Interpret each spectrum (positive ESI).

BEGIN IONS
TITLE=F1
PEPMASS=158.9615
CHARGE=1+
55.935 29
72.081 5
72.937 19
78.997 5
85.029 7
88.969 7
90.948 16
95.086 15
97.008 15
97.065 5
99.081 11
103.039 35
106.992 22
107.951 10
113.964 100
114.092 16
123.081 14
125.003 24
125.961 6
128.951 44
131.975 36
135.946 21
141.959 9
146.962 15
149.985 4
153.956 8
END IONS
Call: Reads as inorganic or metal-containing ion. RT = 1.1 min

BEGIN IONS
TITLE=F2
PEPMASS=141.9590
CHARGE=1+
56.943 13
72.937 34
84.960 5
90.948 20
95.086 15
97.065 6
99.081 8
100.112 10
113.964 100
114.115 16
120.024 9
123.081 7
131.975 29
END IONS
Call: Reads as inorganic or metal-containing ion. RT = 1.3 min

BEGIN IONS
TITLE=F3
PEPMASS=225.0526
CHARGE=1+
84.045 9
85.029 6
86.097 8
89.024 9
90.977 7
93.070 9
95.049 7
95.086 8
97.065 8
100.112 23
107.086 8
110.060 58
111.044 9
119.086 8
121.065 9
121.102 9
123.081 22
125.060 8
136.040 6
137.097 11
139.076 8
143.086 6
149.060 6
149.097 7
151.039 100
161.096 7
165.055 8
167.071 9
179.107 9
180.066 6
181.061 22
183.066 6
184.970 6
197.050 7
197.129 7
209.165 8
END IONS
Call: Ion formula probably C9H14KO4+. This ion alone may not settle the call. RT = 1.2 min

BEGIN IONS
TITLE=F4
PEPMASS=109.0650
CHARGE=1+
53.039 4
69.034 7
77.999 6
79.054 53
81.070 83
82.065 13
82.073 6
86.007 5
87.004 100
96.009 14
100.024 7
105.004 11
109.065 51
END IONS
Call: Ion formula C7H9O+; adduct and structure open. This ion alone may not settle the call. RT = 1.1 min

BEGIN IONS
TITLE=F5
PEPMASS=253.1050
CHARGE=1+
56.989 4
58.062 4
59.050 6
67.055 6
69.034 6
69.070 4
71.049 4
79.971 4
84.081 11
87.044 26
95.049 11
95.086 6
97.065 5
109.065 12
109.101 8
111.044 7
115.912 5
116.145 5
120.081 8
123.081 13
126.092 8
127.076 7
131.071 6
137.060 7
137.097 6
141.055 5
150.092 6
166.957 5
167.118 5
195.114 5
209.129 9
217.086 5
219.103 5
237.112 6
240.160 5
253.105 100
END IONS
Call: Small ions: 150.092 C9H12NO+, 141.055 C7H9O3+, 131.071 C6H11O3+, 127.076 C7H11O2+, 120.081 C8H10N+, 111.044 C6H7O2+, 109.101 C8H13+, 109.065 C7H9O+, 97.065 C6H9O+, 95.086 C7H11+, 95.049 C6H7O+, 87.044 C4H7O2+, 84.081 C5H10N+, 71.049 C4H7O+, 69.070 C5H9+, 69.034 C4H5O+, 67.055 C5H7+, 59.050 C3H7O+. No formula scored well. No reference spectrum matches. RT = 1.2 min

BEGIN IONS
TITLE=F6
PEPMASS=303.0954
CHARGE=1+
72.081 10 C4H10N+
84.081 8 C5H10N+
85.029 6 C4H5O2+
86.097 100 C5H12N+
88.039 9 C3H6NO2+
90.977 5
97.065 5 C6H9O+
101.071 10 C4H9N2O+
105.070 21 C8H9+
109.065 5 C7H9O+
125.060 7 C7H9O2+
127.051 79 C5H7N2O2+
132.102 70
145.061 26 C5H9N2O3+
156.027 34 C4H7NNaO4+
173.056 31 C6H9N2O4+
183.113 6 C9H15N2O2+
188.069 25 C9H11NNaO2+
201.124 7
212.092 4 C10H14NO4+
240.135 8
247.129 9
269.102 4
285.124 5
286.069 8 C13H13NNaO5+
303.096 94 C13H16N2NaO5+ precursor
END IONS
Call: [M+Na]+ of C13H16N2O5; a weak lead is Asp-Phe, NC(CC(=O)O)C(=O)NC(Cc1ccccc1)C(=O)O or something close to it. Likely class: Carboxylic acids and derivatives. RT = 1.2 min.
Chance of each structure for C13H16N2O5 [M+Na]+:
- Asp-Phe, NC(CC(=O)O)C(=O)NC(Cc1ccccc1)C(=O)O 64%
- H-phe-asp-oh, NC(Cc1ccccc1)C(=O)NC(CC(=O)O)C(=O)O 4%
- not listed 32%

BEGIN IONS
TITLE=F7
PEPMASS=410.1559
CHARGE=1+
70.065 8 C4H8N+
74.024 4 C2H4NO2+
84.045 5 C4H6NO+
84.081 8 C5H10N+
86.097 5 C5H12N+
91.890 4
102.055 4 C4H8NO2+
120.081 79 C8H10N+
121.084 9
130.050 7 C5H8NO3+
130.066 10 C9H8N+
148.061 24 C5H10NO4+
176.071 5 C10H10NO2+
189.102 7 C11H13N2O+
217.097 6 C12H13N2O2+
218.082 8 C12H12NO3+
235.108 100 C12H15N2O3+
236.112 14
245.092 5 C13H13N2O3+
263.103 12 C13H15N2O4+
308.675 4
END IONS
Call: [M+H]+ of C18H23N3O8; a weak lead is Asp-Phe-Glu, NC(CC(=O)O)C(=O)NC(Cc1ccccc1)C(=O)NC(CCC(=O)O)C(=O)O or something close to it. RT = 1.3 min.
Chance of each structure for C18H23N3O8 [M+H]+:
- Asp-Phe-Glu, NC(CC(=O)O)C(=O)NC(Cc1ccccc1)C(=O)NC(CCC(=O)O)C(=O)O 61%
- Phe-Asp-Glu, NC(Cc1ccccc1)C(=O)NC(CC(=O)O)C(=O)NC(CCC(=O)O)C(=O)O 8%
- not listed 31%

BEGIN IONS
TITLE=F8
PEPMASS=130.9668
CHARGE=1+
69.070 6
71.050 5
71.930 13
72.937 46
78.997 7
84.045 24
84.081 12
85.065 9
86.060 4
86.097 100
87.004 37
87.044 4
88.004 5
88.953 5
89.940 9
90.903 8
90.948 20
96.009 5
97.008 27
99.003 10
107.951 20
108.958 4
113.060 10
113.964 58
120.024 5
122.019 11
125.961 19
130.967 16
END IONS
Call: Probably not a sample metabolite as such: iron adduct ion, FeC2H5NO2+. RT = 1.2 min

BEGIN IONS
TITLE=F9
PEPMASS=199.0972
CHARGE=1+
67.055 14 C5H7+
74.097 17
81.070 12 C6H9+
93.070 42 C7H9+
95.049 32 C6H7O+
95.086 34 C7H11+
97.065 55 C6H9O+
107.086 19 C8H11+
109.065 29 C7H9O+
109.102 12 C8H13+
111.081 52 C7H11O+
113.060 19 C6H9O2+
119.086 11 C9H11+
121.065 17 C8H9O+
123.081 100
125.003 12
125.060 13 C7H9O2+
128.951 75
131.975 24
135.946 23
137.060 13 C8H9O2+
137.097 18
139.076 61 C8H11O2+
141.055 43 C7H9O3+
146.962 30
153.091 28 C9H13O2+
155.071 22 C8H11O3+
158.003 14
158.962 23
159.970 11
163.076 15 C10H11O2+
165.055 12 C9H9O3+
165.091 15
181.086 30 C10H13O3+
183.102 12
199.096 11 C10H15O4+ precursor
END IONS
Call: Ion formula probably C10H15O4+. RT = 1.1 min

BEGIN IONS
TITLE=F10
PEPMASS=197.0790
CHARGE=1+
67.055 9 C5H7+
81.070 14 C6H9+
83.011 9 C2H4NaO2+
93.070 33 C7H9+
95.049 12 C6H7O+
95.086 26 C7H11+
97.065 51 C6H9O+
107.086 16
109.065 39 C7H9O+
109.102 16
111.044 9 C6H7O2+
111.081 35 C7H11O+
119.086 17
121.065 10 C8H9O+
121.102 16
123.042 100 C5H8NaO2+
123.081 42
125.021 25 C4H6NaO3+
125.060 17 C7H9O2+
133.102 10
135.081 14
137.060 40 C8H9O2+
137.097 25
139.076 59 C8H11O2+
141.055 13 C7H9O3+
151.076 24
152.071 11
153.091 17
158.003 11
161.096 13
174.985 10
176.014 9
179.070 21
179.107 23
181.086 20
197.080 30 C8H14NaO4+ precursor
END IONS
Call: Ion formula probably C8H14NaO4+. This spectrum alone may not be enough to confirm it. RT = 1.2 min

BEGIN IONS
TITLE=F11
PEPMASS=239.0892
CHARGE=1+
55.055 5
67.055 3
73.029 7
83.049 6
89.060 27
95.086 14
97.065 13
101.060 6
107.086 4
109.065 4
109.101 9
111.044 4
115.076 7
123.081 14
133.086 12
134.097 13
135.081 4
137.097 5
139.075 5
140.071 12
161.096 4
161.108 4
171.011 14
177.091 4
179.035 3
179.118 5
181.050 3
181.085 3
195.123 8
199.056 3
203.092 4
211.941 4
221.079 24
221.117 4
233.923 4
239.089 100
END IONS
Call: Neutral losses: H2O to 221.079. Small ions: 134.097 C9H12N+, 133.086 C6H13O3+, 115.076 C6H11O2+, 111.044 C6H7O2+, 109.101 C8H13+, 109.065 C7H9O+, 107.086 C8H11+, 101.060 C5H9O2+, 97.065 C6H9O+, 95.086 C7H11+, 89.060 C4H9O2+, 83.049 C5H7O+, 73.029 C3H5O2+, 67.055 C5H7+, 55.055 C4H7+. No formula scored well. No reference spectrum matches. RT = 1.2 min

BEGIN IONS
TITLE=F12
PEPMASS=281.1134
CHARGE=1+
70.029 34 C3H4NO+
74.024 10 C2H4NO2+
120.081 100 C8H10N+
121.084 9
166.087 39 C9H12NO2+
189.103 4 C11H13N2O+
235.108 37 C12H15N2O3+
236.112 5
281.113 11 C13H17N2O5+ precursor
END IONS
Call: Tentatively beta-aspartyl-phenylalanine, NC(CC(=O)NC(Cc1ccccc1)C(=O)O)C(=O)O (C13H16N2O5, [M+H]+). RT = 1.2 min.
Chance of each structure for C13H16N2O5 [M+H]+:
- beta-aspartyl-phenylalanine, NC(CC(=O)NC(Cc1ccccc1)C(=O)O)C(=O)O 62%
- Asp-Phe, NC(CC(=O)O)C(=O)NC(Cc1ccccc1)C(=O)O 5%
- not listed 33%

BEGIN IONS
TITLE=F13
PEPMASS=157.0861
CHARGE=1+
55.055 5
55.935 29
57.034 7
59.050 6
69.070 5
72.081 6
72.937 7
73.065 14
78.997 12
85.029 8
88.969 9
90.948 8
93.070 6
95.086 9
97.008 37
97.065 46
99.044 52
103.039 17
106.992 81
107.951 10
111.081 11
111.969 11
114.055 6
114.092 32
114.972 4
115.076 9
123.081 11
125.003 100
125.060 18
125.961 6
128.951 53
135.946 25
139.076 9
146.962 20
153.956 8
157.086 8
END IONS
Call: Ion formula probably C8H13O3+. Some main peaks are unassigned, so the spectrum may be mixed. RT = 1.2 min

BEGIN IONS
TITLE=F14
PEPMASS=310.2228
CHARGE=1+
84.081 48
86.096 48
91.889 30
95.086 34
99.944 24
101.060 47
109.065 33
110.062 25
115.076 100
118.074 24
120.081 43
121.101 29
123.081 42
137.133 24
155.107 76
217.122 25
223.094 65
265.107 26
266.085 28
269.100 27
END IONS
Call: Small ions: 137.133 C10H17+, 109.065 C7H9O+, 101.060 C5H9O2+, 95.086 C7H11+, 86.096 C5H12N+, 84.081 C5H10N+. No formula scored well. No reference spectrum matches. RT = 1.2 min

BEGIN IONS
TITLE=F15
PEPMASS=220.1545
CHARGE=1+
55.055 7 C4H7+
59.050 6 C3H7O+
79.054 6 C6H7+
83.049 8 C5H7O+
85.029 8 C4H5O2+
95.086 5 C7H11+
97.065 64 C6H9O+
99.044 8 C5H7O2+
101.060 22 C5H9O2+
103.039 20 C4H7O3+
107.049 6 C7H7O+
109.065 5 C7H9O+
111.044 10 C6H7O2+
111.081 8 C7H11O+
114.092 100 C6H12NO+
115.076 16 C6H11O2+
115.095 11
123.081 10
125.060 16 C7H9O2+
126.063 5
127.076 7 C7H11O2+
129.055 8
135.044 27
139.076 14 C8H11O2+
139.112 6 C9H15O+
141.092 9 C8H13O2+
143.071 13 C7H11O3+
153.055 29
156.102 7 C8H14NO2+
157.086 10 C8H13O3+
167.070 19
167.107 5 C10H15O2+
174.113 16 C8H16NO3+
185.081 95
186.085 11
203.092 26
END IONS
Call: Ion formula probably C10H22NO4+. RT = 1.2 min

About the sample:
Organism: Mus musculus
Acquired on: Q Exactive
Study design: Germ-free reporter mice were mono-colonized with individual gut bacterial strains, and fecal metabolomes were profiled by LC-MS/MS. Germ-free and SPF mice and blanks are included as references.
Material: feces
Treatment: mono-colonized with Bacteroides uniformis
Project: Mono-Colonized GF Reporter Mice
Tags: Germ-free, Mouse
